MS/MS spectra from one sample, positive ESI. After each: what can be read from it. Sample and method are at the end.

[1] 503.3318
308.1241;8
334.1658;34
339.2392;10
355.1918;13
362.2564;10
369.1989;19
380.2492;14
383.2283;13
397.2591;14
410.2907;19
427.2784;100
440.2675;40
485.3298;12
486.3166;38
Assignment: Best ion formula, uncertain: C28H48NaO6+. Some main peaks are unassigned, so the spectrum may be mixed. tR 18.5 min.

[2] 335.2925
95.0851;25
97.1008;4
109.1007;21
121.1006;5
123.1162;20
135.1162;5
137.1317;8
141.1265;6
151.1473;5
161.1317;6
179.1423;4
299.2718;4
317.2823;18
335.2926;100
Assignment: Likely formula C22H38O2 ([M+H]+, ion C22H39O2+). Likely class: Fatty Acyls. Estimated probability 0.85. tR 18.7 min.
Peak formulas, by exact mass: 95.0851 C7H11+; 97.1008 C7H13+; 109.1007 C8H13+; 121.1006 C9H13+; 123.1162 C9H15+; 135.1162 C10H15+; 137.1317 C10H17+ loss of C12H22O2; 141.1265 C9H17O+ loss of C13H22O; 151.1473 C11H19+ loss of C11H20O2; 161.1317 C12H17+ loss of C10H22O2; 179.1423 C12H19O+ loss of C10H20O; 299.2718 C22H35+ loss of 2 H2O; 317.2823 C22H37O+ loss of H2O; 335.2926 precursor

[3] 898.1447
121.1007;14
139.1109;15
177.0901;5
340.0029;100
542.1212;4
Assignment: Fragments with one fitting formula: 139.1109 C9H15O+, 121.1007 C9H13+. tR 19.0 min.

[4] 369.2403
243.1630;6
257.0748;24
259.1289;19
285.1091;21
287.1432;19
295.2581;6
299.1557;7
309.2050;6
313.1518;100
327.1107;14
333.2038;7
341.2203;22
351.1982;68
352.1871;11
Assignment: The ion is C24H33O3+. A better scan would help confirm this. Some main peaks are unassigned, so the spectrum may be mixed. tR 19.1 min.

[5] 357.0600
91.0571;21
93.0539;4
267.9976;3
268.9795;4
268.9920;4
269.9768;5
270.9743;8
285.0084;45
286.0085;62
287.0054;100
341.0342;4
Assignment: Likely inorganic or metal-containing ion. A better scan would help confirm this. Estimated probability 0.78. tR 19.7 min.

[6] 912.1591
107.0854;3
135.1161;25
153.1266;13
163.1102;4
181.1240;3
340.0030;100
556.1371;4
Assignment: [M+H]+ of C27H44N7O20P3S; a weak lead is 3-Hydroxy-3-methylglutaryl-CoA, CC(O)(CC(=O)O)CC(=O)SCCNC(=O)CCNC(=O)C(O)C(C)(C)COP(=O)(O)OP(=O)(O)OCC1OC(n2cnc3c(N)ncnc32)C(O)C1OP(=O)(O)O or something close to it. Estimated probability 0.53. tR 20.0 min.
Peak formulas, by exact mass: 135.1161 C10H15+
Candidates for C27H44N7O20P3S [M+H]+, with the chance of each: 3-Hydroxy-3-methylglutaryl-CoA, CC(O)(CC(=O)O)CC(=O)SCCNC(=O)CCNC(=O)C(O)C(C)(C)COP(=O)(O)OP(=O)(O)OCC1OC(n2cnc3c(N)ncnc32)C(O)C1OP(=O)(O)O, p=0.38; other, p=0.62

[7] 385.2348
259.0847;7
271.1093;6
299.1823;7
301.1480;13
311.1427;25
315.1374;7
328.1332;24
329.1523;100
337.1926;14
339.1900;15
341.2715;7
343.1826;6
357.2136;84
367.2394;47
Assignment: Best ion formula, uncertain: C24H33O4+. A better scan would help confirm this. Some main peaks are unassigned, so the spectrum may be mixed. tR 20.1 min.

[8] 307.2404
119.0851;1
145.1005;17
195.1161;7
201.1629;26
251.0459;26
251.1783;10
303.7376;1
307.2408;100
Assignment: Mass differences fit C4H8 to 251.1783. Fragments with one fitting formula: 145.1005 C11H13+. tR 20.6 min.

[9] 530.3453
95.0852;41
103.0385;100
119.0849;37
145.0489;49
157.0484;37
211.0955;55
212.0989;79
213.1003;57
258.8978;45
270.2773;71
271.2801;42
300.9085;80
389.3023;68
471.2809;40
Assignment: Best ion formula, uncertain: C31H48NO6+. Estimated probability 0.78. tR 20.7 min.
Peak formulas, by exact mass: 95.0852 C7H11+; 103.0385 C4H7O3+; 119.0849 C9H11+; 145.0489 C6H9O4+; 157.0484 C7H9O4+; 211.0955 C11H15O4+; 270.2773 C17H36NO+; 389.3023 C25H41O3+ loss of C6H7NO3

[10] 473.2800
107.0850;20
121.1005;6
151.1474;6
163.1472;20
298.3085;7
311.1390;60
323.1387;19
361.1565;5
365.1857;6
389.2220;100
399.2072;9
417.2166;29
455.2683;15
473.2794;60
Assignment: Fragments with one fitting formula: 163.1472 C12H19+, 151.1474 C11H19+, 121.1005 C9H13+, 107.0850 C8H11+. Tentative formulas, best first: C28H42O4P+, score 0.15. tR 21.0 min.

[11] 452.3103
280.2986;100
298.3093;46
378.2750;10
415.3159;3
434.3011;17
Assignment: Tentatively the lipid LPE O-17:1 (C22H46NO6P, [M+H]+). Estimated probability 0.64. tR 22.0 min.
Peak formulas, by exact mass: 280.2986 C19H38N+ loss of C3H9O6P; 298.3093 C19H40NO+ loss of C3H7O5P; 378.2750 C19H41NO4P+ loss of C3H6O2; 434.3011 C22H45NO5P+ loss of H2O

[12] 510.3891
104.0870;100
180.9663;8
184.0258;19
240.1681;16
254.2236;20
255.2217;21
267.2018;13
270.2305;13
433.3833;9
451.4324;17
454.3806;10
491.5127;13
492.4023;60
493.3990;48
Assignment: The ion is C26H57NO6P+. A better scan would help confirm this. tR 23.3 min.

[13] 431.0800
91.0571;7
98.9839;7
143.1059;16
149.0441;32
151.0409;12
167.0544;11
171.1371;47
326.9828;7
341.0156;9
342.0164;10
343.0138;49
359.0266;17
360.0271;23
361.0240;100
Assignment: Fragments with one fitting formula: 171.1371 C10H19O2+, 149.0441 C5H9O5+, 143.1059 C8H15O2+. tR 23.3 min.

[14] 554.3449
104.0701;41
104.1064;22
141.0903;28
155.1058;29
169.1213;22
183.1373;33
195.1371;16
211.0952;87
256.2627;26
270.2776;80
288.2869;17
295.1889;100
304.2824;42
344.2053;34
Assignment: Tentative formulas, best first: C33H48NO6+, score 0.80. Under C33H48NO6+: peaks explained: 344.2053 C17H30NO6+, 304.2824 C17H38NO3+, 295.1889 C17H27O4+, 270.2776 C17H36NO+, 256.2627 C16H34NO+, 211.0952 C11H15O4+, 195.1371 C12H19O2+, 183.1373 C11H19O2+, 169.1213 C10H17O2+, 155.1058 C9H15O2+, 141.0903 C8H13O2+, 104.1064 C5H14NO+, 104.0701 C4H10NO2+. tR 23.6 min.

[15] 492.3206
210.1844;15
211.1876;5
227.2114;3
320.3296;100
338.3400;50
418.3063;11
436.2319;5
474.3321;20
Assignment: Best ion formula, uncertain: C28H47NO4P+. This ion alone may not settle the call. Estimated probability 0.85. tR 23.6 min.
Peak formulas, by exact mass: 210.1844 C13H24NO+; 320.3296 C22H42N+ loss of C6H5O4P; 338.3400 C22H44NO+ loss of C6H3O3P

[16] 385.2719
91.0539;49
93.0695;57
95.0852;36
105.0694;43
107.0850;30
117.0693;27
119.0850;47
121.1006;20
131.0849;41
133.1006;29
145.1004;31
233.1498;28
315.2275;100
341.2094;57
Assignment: The ion is C25H37O3+. Estimated probability 0.94. tR 23.7 min.
Peak formulas, by exact mass: 91.0539 C7H7+; 93.0695 C7H9+; 95.0852 C7H11+; 105.0694 C8H9+; 107.0850 C8H11+; 117.0693 C9H9+; 119.0850 C9H11+; 121.1006 C9H13+; 131.0849 C10H11+; 133.1006 C10H13+; 145.1004 C11H13+; 341.2094 C22H29O3+ loss of C3H8

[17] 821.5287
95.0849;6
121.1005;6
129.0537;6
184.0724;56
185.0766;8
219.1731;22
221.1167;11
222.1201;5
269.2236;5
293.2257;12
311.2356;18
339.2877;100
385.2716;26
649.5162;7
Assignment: Fragments with one fitting formula: 129.0537 C6H9O3+, 121.1005 C9H13+, 95.0849 C7H11+. tR 23.7 min.

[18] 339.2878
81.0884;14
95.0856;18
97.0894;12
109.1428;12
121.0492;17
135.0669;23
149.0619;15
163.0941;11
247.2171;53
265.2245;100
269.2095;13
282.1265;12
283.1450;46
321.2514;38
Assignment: The ion is C21H39O3+. A better scan would help confirm this. Some main peaks are unassigned, so the spectrum may be mixed. tR 23.8 min.

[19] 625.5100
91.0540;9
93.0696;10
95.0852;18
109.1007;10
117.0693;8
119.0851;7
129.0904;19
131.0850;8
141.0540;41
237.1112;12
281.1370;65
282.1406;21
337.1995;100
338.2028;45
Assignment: Fragments with one fitting formula: 141.0540 C7H9O3+, 131.0850 C10H11+, 129.0904 C7H13O2+, 119.0851 C9H11+, 117.0693 C9H9+, 109.1007 C8H13+, 95.0852 C7H11+, 93.0696 C7H9+, 91.0540 C7H7+. tR 24.2 min.

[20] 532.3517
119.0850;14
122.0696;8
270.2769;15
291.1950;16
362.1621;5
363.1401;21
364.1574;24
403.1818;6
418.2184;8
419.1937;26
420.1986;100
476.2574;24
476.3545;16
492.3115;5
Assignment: Best ion formula, uncertain: C31H51NO4P+. This ion alone may not settle the call. Some main peaks are unassigned, so the spectrum may be mixed. tR 25.3 min.

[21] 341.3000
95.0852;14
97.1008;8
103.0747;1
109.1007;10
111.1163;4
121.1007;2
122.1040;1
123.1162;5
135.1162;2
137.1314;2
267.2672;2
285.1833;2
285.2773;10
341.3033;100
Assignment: Fragments with one fitting formula: 137.1314 C10H17+, 135.1162 C10H15+, 123.1162 C9H15+, 121.1007 C9H13+, 111.1163 C8H15+, 109.1007 C8H13+, 103.0747 C5H11O2+, 97.1008 C7H13+, 95.0852 C7H11+. tR 25.5 min.

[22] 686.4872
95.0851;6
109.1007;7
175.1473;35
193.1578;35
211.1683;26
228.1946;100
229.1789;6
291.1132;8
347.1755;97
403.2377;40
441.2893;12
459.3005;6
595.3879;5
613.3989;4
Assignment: Fragments with one fitting formula: 109.1007 C8H13+, 95.0851 C7H11+. Tentative formulas, best first: C41H69NO5P+, score 0.29. tR 26.3 min.

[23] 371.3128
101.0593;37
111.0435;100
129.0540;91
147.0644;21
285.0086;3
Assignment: Likely Di(2-ethylhexyl) adipate, CCCCC(CC)COC(=O)CCCCC(=O)OCC(CC)CCCC (C22H42O4, [M+H]+). Likely class: Fatty Acyls. Estimated probability 0.76. tR 26.4 min.
Peak formulas, by exact mass: 101.0593 C5H9O2+; 111.0435 C6H7O2+; 129.0540 C6H9O3+; 147.0644 C6H11O4+
Candidates for C22H42O4 [M+H]+, with the chance of each: Di(2-ethylhexyl) adipate, CCCCC(CC)COC(=O)CCCCC(=O)OCC(CC)CCCC, p=0.76; Dioctyl adipate, CCCCCCCCOC(=O)CCCCC(=O)OCCCCCCCC, p=0.07; other, p=0.17

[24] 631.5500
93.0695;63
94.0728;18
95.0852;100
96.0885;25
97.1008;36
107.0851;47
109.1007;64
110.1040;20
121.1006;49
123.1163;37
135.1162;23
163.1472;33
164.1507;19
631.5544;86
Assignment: Fragments with one fitting formula: 163.1472 C12H19+, 135.1162 C10H15+, 123.1163 C9H15+, 121.1006 C9H13+, 109.1007 C8H13+, 107.0851 C8H11+, 97.1008 C7H13+, 95.0852 C7H11+, 93.0695 C7H9+. tR 27.2 min.

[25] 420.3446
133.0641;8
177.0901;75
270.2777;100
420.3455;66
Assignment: Best ion formula, uncertain: C26H46NO3+. Likely class: Benzene and substituted derivatives. Estimated probability 0.79. tR 27.3 min.
Peak formulas, by exact mass: 133.0641 C9H9O+; 177.0901 C11H13O2+; 270.2777 C17H36NO+ loss of C9H10O2; 420.3455 precursor

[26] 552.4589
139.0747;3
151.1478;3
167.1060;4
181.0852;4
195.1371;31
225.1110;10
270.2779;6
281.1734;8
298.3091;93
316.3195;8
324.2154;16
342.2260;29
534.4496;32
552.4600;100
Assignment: Best ion formula, uncertain: C33H62NO5+. A better scan would help confirm this. Estimated probability 0.77. tR 28.1 min.
Peak formulas, by exact mass: 167.1060 C10H15O2+; 195.1371 C12H19O2+; 225.1110 C12H17O4+; 270.2779 C17H36NO+; 281.1734 C16H25O4+; 298.3091 C19H40NO+; 316.3195 C19H42NO2+; 324.2154 C18H30NO4+; 342.2260 C18H32NO5+; 534.4496 C33H60NO4+ loss of H2O; 552.4600 precursor

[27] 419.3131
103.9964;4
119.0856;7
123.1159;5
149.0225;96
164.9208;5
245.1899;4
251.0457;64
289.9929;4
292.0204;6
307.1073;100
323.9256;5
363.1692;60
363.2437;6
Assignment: Likely formula C26H42O4 ([M+H]+, ion C26H43O4+). Some main peaks are unassigned, so the spectrum may be mixed. tR 28.2 min.

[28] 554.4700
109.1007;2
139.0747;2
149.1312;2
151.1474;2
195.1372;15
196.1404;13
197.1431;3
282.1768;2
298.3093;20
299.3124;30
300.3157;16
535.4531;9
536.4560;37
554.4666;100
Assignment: Fragments with one fitting formula: 151.1474 C11H19+, 109.1007 C8H13+. tR 28.9 min.

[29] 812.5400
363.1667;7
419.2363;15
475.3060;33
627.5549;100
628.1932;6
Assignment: Best ion formula, uncertain: C44H79NO10P+. tR 29.0 min.
Peak formulas, by exact mass: 419.2363 C31H31O+; 627.5549 C38H75O6+ loss of C6H4NO4P

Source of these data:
Sample origin: Homo sapiens
Instrument: LTQ Orbitrap Velos
Study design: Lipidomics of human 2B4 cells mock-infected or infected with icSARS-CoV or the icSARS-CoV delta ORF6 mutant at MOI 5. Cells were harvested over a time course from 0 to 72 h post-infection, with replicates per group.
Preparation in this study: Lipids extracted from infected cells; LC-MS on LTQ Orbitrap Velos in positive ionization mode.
Dose: MOI 5
Treatment: mock infection
Method: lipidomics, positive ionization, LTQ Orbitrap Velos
Material: cells
Strain: 2B4
Time: 48 h post-infection
Data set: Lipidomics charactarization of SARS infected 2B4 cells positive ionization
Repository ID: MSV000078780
